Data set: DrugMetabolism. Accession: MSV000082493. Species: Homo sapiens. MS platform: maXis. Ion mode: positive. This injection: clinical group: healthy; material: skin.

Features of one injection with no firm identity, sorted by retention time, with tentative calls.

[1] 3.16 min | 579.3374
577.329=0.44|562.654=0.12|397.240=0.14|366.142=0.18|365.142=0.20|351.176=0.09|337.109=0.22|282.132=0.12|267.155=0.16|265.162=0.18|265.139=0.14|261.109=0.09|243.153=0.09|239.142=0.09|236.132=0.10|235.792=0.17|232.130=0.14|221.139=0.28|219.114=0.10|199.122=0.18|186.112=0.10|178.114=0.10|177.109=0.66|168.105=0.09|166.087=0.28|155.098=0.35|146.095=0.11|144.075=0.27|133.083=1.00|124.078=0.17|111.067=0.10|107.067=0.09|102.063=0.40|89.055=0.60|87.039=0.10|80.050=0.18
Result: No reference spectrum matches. Formula: undetermined. Low-mass fragments fit 144.075 C5H10N3O2+, 80.050 C5H6N+.

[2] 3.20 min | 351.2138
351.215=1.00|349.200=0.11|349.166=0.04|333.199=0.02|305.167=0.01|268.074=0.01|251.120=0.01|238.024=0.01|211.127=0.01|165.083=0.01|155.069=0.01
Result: Best ion formula, uncertain: C20H31O5+. A better scan would help confirm this.

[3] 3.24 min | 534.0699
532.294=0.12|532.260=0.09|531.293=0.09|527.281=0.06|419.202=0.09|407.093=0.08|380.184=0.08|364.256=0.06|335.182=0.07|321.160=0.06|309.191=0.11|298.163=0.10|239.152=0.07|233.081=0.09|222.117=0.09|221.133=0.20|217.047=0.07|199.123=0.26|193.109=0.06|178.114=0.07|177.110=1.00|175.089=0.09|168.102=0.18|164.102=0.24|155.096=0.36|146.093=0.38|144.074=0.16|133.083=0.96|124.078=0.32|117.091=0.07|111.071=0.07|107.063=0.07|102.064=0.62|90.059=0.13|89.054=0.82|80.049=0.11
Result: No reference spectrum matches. Formula: undetermined. Low-mass fragments fit 102.064 C3H8N3O+, 80.049 C5H6N+.

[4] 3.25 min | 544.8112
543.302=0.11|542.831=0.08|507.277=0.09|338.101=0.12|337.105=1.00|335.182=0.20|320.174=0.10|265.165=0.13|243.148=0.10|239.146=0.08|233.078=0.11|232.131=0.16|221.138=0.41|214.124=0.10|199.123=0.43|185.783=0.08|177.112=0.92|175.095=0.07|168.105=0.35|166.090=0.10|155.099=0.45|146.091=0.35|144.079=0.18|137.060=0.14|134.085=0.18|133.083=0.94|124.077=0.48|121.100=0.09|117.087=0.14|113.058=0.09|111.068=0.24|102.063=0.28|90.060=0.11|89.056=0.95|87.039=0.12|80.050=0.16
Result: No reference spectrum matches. Formula: undetermined. Low-mass fragments fit 124.077 C7H10NO+, 80.050 C5H6N+.

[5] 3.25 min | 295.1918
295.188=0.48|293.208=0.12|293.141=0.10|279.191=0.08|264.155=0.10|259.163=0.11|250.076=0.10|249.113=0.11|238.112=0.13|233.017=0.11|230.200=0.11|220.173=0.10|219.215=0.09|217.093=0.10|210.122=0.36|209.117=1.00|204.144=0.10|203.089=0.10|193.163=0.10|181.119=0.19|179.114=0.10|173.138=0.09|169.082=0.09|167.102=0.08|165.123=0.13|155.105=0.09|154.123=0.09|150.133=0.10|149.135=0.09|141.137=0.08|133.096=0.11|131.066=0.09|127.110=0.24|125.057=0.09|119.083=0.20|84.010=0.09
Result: Best ion formula, uncertain: C17H27O4+. A better scan would help confirm this. (p = 0.86).
Annotated peaks: 295.188: C17H27O4+ (precursor); 209.117: C12H17O3+; 155.105: C9H15O2+; 127.110: C8H15O+; 119.083: C9H11+

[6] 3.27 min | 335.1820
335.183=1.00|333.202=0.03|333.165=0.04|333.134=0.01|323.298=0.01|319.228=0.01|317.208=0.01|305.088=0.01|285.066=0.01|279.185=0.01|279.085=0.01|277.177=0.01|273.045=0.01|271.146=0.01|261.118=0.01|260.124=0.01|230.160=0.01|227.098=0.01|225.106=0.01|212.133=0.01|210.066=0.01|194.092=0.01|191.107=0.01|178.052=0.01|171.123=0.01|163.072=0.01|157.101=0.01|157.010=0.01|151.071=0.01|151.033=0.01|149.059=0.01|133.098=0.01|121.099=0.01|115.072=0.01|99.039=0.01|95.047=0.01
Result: Best ion formula, uncertain: C17H28NaO5+. Another ion of the same compound would help confirm this.

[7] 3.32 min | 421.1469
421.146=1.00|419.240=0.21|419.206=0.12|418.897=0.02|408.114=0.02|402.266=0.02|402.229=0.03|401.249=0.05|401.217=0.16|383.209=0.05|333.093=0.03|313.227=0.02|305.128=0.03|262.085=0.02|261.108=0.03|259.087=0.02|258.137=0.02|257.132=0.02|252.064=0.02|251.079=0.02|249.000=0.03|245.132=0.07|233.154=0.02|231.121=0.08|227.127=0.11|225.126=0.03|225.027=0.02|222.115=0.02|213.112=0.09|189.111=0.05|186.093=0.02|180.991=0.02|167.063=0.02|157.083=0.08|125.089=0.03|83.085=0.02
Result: Ion formula C19H26NaO9+; adduct and structure open. Another ion of the same compound would help confirm this.

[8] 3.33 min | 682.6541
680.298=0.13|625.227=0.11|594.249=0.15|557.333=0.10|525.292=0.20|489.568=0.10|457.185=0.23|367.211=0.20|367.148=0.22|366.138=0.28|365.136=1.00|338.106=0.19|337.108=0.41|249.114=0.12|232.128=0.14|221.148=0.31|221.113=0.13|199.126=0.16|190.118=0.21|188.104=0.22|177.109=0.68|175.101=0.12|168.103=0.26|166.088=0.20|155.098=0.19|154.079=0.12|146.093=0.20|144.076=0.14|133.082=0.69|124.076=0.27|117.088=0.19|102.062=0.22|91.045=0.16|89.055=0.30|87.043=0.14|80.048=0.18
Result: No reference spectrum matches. Formula: undetermined. Low-mass fragments fit 124.076 C7H10NO+, 87.043 C4H7O2+.

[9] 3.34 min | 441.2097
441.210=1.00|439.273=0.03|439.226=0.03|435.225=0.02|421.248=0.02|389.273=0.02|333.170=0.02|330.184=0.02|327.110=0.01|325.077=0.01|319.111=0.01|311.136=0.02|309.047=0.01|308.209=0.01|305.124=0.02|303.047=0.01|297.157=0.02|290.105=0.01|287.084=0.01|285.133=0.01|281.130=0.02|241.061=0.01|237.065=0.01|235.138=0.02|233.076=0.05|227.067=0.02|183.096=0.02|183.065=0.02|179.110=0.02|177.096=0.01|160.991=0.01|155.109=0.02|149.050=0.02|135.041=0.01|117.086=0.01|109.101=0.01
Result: Ion formula C20H34NaO9+; adduct and structure open. A better scan would help confirm this.

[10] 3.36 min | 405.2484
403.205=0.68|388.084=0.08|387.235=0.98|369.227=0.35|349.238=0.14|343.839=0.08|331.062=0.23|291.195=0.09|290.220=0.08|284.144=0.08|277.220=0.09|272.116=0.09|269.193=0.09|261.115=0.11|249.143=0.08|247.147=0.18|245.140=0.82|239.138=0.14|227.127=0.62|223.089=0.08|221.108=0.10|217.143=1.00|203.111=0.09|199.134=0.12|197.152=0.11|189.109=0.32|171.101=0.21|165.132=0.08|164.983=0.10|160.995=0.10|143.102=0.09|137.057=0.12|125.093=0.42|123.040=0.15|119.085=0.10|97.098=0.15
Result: Ion formula C20H37O8+; adduct and structure open. A better scan would help confirm this.

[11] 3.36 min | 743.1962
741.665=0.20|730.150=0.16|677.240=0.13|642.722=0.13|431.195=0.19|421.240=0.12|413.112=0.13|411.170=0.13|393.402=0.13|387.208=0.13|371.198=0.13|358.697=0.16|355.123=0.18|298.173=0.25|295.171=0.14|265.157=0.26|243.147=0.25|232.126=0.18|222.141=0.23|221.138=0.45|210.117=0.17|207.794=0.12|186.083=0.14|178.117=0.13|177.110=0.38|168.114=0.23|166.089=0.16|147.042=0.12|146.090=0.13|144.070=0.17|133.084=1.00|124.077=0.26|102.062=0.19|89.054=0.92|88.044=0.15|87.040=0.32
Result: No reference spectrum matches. Formula: undetermined. Low-mass fragments fit 146.090 C5H12N3O2+, 124.077 C7H10NO+.

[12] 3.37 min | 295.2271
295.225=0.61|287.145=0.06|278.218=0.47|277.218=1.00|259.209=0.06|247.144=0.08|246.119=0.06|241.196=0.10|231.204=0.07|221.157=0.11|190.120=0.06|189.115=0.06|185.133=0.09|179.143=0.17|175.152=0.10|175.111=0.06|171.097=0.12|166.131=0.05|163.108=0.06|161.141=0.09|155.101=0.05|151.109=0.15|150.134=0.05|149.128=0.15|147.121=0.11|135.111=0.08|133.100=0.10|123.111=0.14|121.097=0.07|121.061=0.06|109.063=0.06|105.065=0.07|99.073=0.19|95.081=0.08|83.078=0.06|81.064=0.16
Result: Ion formula C18H31O3+; adduct and structure open.

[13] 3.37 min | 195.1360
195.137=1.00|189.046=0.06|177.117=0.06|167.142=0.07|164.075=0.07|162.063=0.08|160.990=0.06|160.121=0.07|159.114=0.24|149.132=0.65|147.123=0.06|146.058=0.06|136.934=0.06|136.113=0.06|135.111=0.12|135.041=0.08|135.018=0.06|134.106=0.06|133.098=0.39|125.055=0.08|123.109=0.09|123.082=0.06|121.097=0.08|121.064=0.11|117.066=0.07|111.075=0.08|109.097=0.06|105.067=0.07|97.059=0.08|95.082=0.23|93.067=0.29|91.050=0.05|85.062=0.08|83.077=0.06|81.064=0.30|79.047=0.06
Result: Ion formula C12H19O2+; adduct and structure open.

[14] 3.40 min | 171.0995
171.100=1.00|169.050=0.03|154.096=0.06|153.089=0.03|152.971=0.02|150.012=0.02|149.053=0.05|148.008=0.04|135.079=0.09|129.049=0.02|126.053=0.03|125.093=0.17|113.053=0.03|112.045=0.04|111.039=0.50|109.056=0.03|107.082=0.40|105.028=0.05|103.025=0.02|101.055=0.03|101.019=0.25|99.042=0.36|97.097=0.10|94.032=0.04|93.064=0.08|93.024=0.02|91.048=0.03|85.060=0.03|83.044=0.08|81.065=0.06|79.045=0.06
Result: Ion formula C9H15O3+; adduct and structure open. A better scan would help confirm this.

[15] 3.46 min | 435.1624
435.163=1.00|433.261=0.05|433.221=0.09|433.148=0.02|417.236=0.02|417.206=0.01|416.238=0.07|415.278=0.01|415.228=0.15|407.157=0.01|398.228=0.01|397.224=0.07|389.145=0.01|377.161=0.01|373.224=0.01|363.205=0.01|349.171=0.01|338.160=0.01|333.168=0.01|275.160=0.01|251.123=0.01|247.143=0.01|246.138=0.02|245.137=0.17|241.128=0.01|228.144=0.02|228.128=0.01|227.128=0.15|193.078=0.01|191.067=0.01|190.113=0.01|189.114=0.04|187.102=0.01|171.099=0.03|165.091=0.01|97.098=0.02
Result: Best ion formula, uncertain: C20H28NaO9+. A better scan would help confirm this.

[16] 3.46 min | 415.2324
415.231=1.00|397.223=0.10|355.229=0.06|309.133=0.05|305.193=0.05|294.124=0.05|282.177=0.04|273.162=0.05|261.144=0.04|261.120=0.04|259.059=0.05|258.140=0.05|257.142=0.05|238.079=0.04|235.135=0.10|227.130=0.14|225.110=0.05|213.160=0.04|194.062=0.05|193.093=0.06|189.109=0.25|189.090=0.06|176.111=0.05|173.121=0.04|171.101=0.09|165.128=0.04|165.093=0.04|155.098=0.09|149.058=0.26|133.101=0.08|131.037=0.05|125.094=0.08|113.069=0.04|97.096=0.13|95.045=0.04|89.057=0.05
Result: Ion formula C21H35O8+; adduct and structure open. A better scan would help confirm this.
